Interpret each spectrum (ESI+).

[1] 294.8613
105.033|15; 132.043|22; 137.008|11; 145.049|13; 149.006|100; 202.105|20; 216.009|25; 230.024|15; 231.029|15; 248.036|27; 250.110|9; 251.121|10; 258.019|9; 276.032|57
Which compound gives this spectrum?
No annotation. Retention 3.2 min.

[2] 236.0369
91.057|5; 121.012|14; 121.100|7; 132.046|7; 132.072|5; 149.005|100 [C8H5OS+]; 150.008|6; 170.037|6; 175.008|10; 201.114|5; 218.025|42; 219.036|7; 232.207|6; 236.037|40 [C11H10NO3S+ precursor]
What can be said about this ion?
Best ion formula, uncertain: C11H10NO3S+. A better scan would help confirm this. Confidence 0.78. Retention 3.4 min.

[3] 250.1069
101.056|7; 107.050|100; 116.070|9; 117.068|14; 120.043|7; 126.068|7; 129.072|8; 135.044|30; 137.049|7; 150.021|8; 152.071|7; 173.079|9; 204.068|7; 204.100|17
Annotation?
Best ion formula, uncertain: C13H16NO4+. Retention 3.5 min.

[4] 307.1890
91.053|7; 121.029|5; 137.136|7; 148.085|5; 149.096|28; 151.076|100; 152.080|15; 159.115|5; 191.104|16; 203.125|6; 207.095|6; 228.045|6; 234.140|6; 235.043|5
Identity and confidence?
Small ions: 149.096 C10H13O+. Ranked ion formulas (unconfirmed): C18H27O4+, score 0.14. Retention 5.5 min.

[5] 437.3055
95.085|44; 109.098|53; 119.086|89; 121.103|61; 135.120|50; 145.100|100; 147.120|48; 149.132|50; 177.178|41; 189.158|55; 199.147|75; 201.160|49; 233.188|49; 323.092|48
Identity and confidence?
Best ion formula, uncertain: C29H41O3+. Retention 5.7 min.

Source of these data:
Species: Mus musculus
Acquired on: impact
Sample: health: healthy; extract: methanol-water (1:1); material: caecum tissue; method: C18 RP-UHPLC, Bruker Maxis Impact, positive ESI
Study: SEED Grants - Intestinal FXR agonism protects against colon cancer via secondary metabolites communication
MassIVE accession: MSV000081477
